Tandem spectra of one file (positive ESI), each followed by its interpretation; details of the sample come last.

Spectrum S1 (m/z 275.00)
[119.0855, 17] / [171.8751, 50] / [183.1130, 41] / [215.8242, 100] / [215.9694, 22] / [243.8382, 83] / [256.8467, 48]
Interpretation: Reads as inorganic or metal-containing ion. A better scan would help confirm this. Retention 0.4 min.

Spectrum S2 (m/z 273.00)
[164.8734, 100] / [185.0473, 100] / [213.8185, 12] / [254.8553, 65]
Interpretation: Reads as inorganic or metal-containing ion. A better scan would help confirm this. Retention 0.4 min.

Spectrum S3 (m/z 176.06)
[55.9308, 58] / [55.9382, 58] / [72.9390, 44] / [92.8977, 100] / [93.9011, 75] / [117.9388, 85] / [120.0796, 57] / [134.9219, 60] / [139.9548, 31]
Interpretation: Reads as inorganic or metal-containing ion. A better scan would help confirm this. Retention 0.4 min.

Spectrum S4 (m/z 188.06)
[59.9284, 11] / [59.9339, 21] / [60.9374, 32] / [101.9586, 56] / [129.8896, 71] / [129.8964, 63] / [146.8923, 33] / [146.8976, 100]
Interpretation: Reads as inorganic or metal-containing ion. A better scan would help confirm this. Retention 0.4 min.

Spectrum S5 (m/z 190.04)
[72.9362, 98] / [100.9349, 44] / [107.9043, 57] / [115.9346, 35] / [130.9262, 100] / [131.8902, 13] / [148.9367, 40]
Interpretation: Reads as inorganic or metal-containing ion. A better scan would help confirm this. Retention 0.4 min.

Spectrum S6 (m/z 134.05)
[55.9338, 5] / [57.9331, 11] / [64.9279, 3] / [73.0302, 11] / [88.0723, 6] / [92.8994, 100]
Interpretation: Reads as inorganic or metal-containing ion. A better scan would help confirm this. Retention 0.4 min.

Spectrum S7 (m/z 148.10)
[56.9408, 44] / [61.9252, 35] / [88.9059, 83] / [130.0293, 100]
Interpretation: Reads as inorganic or metal-containing ion. A better scan would help confirm this. Retention 0.4 min.

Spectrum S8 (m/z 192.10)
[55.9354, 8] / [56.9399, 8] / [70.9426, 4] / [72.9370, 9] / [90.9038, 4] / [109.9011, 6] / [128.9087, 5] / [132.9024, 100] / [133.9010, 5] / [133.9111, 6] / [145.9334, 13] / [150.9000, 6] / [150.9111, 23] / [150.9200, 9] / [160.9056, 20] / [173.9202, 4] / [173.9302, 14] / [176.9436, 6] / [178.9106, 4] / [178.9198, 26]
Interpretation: Reads as inorganic or metal-containing ion. Retention 0.4 min.

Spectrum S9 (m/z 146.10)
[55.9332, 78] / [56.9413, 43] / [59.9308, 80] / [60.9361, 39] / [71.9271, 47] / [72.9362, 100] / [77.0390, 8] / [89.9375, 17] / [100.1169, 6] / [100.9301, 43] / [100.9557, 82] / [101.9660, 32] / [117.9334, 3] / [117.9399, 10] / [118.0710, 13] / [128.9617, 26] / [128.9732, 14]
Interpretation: Reads as inorganic or metal-containing ion. Retention 0.5 min.

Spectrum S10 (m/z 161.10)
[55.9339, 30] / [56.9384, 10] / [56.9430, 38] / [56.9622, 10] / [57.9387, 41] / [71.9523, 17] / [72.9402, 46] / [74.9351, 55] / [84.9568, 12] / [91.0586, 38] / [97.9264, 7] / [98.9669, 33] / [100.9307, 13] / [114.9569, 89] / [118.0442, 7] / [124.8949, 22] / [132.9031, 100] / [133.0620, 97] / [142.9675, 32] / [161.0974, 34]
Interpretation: Reads as inorganic or metal-containing ion. Retention 0.5 min.

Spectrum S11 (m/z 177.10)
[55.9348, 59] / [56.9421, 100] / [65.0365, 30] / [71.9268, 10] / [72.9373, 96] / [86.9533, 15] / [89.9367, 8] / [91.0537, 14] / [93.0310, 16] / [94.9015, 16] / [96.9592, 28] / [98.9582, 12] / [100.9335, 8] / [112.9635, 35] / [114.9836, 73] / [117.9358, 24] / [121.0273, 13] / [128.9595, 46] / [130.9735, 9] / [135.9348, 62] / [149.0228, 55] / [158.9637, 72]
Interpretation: Reads as inorganic or metal-containing ion. Retention 0.5 min.

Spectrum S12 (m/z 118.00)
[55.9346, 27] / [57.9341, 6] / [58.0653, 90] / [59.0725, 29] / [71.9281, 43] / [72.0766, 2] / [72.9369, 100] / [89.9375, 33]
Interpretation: Reads as inorganic or metal-containing ion. Retention 0.5 min.

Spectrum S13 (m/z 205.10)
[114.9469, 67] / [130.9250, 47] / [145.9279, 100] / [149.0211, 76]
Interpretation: Reads as inorganic or metal-containing ion. A better scan would help confirm this. Retention 0.5 min.

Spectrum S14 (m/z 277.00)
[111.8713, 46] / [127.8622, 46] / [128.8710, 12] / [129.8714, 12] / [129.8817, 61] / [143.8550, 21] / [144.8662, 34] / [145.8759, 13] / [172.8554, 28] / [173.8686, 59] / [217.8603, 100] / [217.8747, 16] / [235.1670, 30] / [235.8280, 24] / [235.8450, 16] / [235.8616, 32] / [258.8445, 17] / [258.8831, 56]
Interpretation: Reads as inorganic or metal-containing ion. Retention 0.5 min.

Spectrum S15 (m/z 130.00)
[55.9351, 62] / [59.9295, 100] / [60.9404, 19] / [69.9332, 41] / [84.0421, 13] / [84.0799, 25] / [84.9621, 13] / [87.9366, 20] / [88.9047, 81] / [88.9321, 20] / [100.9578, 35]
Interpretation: Reads as inorganic or metal-containing ion. Retention 0.5 min.

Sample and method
Organism: Mus musculus
Acquired on: ABI Sciex 5600 TripleTOF
Run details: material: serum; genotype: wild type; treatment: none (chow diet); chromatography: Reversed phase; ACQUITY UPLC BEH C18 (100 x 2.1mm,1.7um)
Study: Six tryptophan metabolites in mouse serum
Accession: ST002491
